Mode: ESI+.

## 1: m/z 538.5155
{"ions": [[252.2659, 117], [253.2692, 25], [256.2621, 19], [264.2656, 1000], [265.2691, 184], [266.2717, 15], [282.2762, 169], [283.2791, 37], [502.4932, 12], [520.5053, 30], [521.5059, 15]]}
Ion formula C34H68NO3+; adduct and structure open. This scan alone may not settle the call. Much of the strong signal is not assigned to this ion. RT 651 s.

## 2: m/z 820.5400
{"ions": [[86.0974, 43, "C5H12N+"], [146.9799, 78], [184.0714, 1000], [185.0746, 70], [637.4764, 194], [638.4800, 84], [639.4915, 192], [640.4937, 64], [761.4668, 192, "C41H71NaO9P+"], [762.4728, 93], [763.4850, 141, "C41H73NaO9P+"], [764.4860, 54], [818.5844, 63], [820.5410, 156, "precursor"]]}
Best ion formula, uncertain: C44H80NNaO9P+. Class: Glycerophospholipids. This scan alone may not settle the call. RT 542 s.

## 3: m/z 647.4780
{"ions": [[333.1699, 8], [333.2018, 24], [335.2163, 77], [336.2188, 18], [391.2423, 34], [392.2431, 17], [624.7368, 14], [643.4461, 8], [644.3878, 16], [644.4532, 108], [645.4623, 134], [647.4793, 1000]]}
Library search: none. Ranked ion formulas (unconfirmed): C34H68N2O7P+ (score 0.09, explains 83%). RT 572 s.

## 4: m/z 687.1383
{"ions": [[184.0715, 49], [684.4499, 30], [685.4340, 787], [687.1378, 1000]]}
Reads as inorganic or metal-containing ion. This scan alone may not settle the call. RT 695 s.

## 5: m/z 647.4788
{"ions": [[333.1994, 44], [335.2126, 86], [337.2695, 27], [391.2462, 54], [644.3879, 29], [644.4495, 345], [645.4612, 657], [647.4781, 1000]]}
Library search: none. Ranked ion formulas (unconfirmed): C34H68N2O7P+ (score 0.08, explains 93%). RT 573 s.

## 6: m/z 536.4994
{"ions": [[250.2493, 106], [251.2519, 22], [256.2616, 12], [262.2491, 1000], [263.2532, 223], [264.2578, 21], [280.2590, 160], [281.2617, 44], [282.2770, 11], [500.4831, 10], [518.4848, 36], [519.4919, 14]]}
Best ion formula, uncertain: C34H66NO3+. This scan alone may not settle the call. Much of the strong signal is not assigned to this ion. RT 620 s.

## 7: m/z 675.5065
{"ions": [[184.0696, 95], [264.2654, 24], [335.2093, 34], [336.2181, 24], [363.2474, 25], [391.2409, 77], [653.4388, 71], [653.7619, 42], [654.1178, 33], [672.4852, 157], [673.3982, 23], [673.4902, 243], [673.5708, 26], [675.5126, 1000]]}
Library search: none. Ranked ion formulas (unconfirmed): C36H72N2O7P+ (score 0.12, explains 65%). RT 613 s.

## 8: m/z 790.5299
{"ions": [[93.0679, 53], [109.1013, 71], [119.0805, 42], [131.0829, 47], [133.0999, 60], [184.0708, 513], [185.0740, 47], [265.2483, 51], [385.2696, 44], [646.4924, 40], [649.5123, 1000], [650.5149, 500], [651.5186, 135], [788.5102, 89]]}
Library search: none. No formula scored well. Losses from the precursor: C2H8NO4P to 649.5123. Fragments with one fitting formula: 109.1013 C8H13+. RT 633 s.

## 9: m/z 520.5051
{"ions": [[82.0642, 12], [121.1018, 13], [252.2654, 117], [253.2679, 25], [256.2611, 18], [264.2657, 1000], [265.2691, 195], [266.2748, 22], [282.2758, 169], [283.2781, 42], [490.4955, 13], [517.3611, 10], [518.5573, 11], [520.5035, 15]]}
Best ion formula, uncertain: C34H66NO2+. This ion alone may not settle the call. Much of the strong signal is not assigned to this ion. RT 653 s.

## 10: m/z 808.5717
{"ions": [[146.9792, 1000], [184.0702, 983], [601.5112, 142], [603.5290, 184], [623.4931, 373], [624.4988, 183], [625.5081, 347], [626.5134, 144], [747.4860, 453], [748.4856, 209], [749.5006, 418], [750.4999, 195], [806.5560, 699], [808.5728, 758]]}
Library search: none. No formula scored well. Losses from the precursor: C3H9N to 749.5006. RT 593 s.

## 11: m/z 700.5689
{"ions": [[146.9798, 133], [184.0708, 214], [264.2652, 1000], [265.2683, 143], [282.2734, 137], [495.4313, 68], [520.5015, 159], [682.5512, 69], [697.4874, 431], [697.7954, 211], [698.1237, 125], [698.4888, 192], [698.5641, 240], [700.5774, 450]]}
Ion formula C40H78NO8+; adduct and structure open. Much of the strong signal is not assigned to this ion. RT 598 s.

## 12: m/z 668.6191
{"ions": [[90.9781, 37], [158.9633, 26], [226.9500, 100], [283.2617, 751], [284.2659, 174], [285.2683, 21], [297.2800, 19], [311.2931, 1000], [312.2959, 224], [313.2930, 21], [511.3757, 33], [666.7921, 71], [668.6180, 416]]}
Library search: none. Ranked ion formulas (unconfirmed): C41H82NO5+ (score 0.71, explains 47%). Assuming C41H82NO5+: peaks explained: 311.2931 C20H39O2+, 283.2617 C18H35O2+. RT 697 s.

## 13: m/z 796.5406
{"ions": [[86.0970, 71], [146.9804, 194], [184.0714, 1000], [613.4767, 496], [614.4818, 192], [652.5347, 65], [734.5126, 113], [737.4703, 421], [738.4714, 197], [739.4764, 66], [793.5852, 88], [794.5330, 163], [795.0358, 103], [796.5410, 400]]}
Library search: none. No formula scored well. Losses from the precursor: C3H9N to 737.4703. Fragments with one fitting formula: 86.0970 C5H12N+. RT 539 s.

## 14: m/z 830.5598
{"ions": [[86.0978, 80], [146.9805, 556, "C2H5NaO4P+"], [184.0710, 1000], [185.0728, 62], [625.5145, 103], [647.4944, 536], [648.4993, 229], [649.5085, 233], [650.5137, 78], [771.4868, 420], [772.4899, 231, "C42H72NNaO8P+"], [773.5010, 212, "C42H73NNaO8P+•"], [774.5050, 93], [830.5601, 595, "precursor"]]}
Best ion formula, uncertain: C46H82NNaO8P+. Class: Glycerophospholipids. This scan alone may not settle the call. RT 550 s.

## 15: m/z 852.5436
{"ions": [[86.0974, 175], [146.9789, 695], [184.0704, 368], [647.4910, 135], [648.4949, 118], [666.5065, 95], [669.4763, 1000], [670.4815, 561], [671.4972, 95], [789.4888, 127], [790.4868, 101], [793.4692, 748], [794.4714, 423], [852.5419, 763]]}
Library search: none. No formula scored well. Losses from the precursor: C3H9N to 793.4692. Fragments with one fitting formula: 86.0974 C5H12N+. RT 605 s.

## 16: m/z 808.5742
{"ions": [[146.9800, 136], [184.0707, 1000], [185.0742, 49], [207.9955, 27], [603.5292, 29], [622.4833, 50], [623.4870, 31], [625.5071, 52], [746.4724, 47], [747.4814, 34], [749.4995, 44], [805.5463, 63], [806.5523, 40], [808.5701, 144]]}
Best ion formula, uncertain: C46H81NO8P+. What was isolated is the M+2 isotope of that ion. RT 567 s.

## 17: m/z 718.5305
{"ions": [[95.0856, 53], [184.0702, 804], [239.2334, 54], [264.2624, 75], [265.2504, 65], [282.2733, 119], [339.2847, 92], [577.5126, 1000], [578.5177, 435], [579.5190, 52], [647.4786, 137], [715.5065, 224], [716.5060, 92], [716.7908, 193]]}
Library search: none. No formula scored well. Losses from the precursor: C2H8NO4P to 577.5126. Fragments with one fitting formula: 95.0856 C7H11+. RT 587 s.

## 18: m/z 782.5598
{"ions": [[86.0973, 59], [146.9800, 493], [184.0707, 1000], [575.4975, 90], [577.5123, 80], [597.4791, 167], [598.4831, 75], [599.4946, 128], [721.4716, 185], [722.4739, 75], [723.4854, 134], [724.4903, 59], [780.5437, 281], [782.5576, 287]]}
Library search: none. No formula scored well. Losses from the precursor: C3H9N to 723.4854. Fragments with one fitting formula: 86.0973 C5H12N+. RT 565 s.

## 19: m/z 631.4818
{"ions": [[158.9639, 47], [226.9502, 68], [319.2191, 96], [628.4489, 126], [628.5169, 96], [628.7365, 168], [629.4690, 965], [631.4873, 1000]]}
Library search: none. Ranked ion formulas (unconfirmed): C34H68N2O6P+ (score 0.11, explains 55%). RT 610 s.

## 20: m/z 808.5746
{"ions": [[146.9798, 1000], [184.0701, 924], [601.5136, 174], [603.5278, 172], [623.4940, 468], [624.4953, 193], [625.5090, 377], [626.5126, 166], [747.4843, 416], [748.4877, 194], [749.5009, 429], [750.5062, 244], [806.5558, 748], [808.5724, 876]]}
Best ion formula, uncertain: C46H81NO8P+. What was isolated is the M+2 isotope of that ion. RT 598 s.

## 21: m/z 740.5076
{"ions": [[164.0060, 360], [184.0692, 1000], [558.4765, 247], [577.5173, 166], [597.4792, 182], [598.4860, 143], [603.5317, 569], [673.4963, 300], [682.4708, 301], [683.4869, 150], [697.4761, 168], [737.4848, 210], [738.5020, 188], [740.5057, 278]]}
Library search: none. No formula scored well. RT 594 s.

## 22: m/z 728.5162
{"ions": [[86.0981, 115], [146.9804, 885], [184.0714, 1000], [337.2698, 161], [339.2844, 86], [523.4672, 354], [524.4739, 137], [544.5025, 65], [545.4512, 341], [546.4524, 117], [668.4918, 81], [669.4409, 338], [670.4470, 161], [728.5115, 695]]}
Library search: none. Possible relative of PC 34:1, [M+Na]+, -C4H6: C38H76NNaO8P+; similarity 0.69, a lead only. No formula scored well. Losses from the precursor: C3H9N to 669.4409. RT 543 s.

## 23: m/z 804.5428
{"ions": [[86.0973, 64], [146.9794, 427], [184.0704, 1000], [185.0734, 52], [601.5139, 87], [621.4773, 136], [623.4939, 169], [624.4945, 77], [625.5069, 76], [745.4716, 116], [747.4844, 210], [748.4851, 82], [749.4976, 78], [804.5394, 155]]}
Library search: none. No formula scored well. Losses from the precursor: C3H9N to 745.4716. Fragments with one fitting formula: 86.0973 C5H12N+. RT 575 s.

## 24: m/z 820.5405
{"ions": [[86.0973, 41, "C5H12N+"], [146.9802, 55], [184.0709, 1000], [185.0746, 75], [633.5047, 30], [637.4747, 170], [638.4772, 80], [639.4896, 46], [761.4673, 144, "C41H71NaO9P+"], [762.4685, 75, "C40H70NNaO9P+"], [763.4793, 48], [817.5717, 61], [818.5764, 58], [820.5387, 111, "precursor"]]}
Ion formula C44H80NNaO9P+; adduct and structure open. Class: Glycerophospholipids. This scan alone may not settle the call. RT 560 s.

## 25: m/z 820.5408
{"ions": [[86.0973, 34], [146.9797, 49], [184.0710, 1000], [185.0740, 79], [635.4604, 37], [637.4753, 182], [638.4794, 81], [639.4865, 60], [761.4651, 167], [762.4725, 73, "C40H70NNaO9P+"], [763.4799, 61], [817.5701, 79], [818.5789, 61], [820.5391, 137, "precursor"]]}
Best ion formula, uncertain: C44H80NNaO9P+. Class: Glycerophospholipids. This scan alone may not settle the call. RT 556 s.

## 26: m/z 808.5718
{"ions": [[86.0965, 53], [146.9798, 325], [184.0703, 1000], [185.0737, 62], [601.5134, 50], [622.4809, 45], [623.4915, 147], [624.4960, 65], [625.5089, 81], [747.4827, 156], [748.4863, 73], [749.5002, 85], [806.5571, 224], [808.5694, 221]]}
Best ion formula, uncertain: C46H81NO8P+. What was isolated is the M+2 isotope of that ion. RT 575 s.

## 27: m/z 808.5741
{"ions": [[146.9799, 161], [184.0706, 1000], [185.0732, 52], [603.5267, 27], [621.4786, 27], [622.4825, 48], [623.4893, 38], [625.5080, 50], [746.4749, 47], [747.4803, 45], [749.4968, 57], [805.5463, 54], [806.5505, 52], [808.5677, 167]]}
Best ion formula, uncertain: C46H81NO8P+. What was isolated is the M+2 isotope of that ion. RT 568 s.

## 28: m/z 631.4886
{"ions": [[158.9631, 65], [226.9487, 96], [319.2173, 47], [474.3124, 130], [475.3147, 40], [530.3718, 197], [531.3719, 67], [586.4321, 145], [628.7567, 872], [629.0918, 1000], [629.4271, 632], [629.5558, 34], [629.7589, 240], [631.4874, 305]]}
Best ion formula, uncertain: C37H68NaO6+. Much of the strong signal is not assigned to this ion. RT 644 s.

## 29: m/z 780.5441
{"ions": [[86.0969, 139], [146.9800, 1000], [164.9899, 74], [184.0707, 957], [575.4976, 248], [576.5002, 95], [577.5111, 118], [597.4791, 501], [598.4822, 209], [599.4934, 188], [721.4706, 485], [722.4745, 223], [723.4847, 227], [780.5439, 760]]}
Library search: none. No formula scored well. Losses from the precursor: C3H9N to 721.4706. Fragments with one fitting formula: 86.0969 C5H12N+. RT 570 s.

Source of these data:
Organism: Mus musculus
Instrument: impact
Preparation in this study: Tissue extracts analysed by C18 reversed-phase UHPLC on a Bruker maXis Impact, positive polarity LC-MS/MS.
Run details: method: C18 RP-UHPLC positive maXis Impact; material: uterus; treatment: Candida colonization
Repository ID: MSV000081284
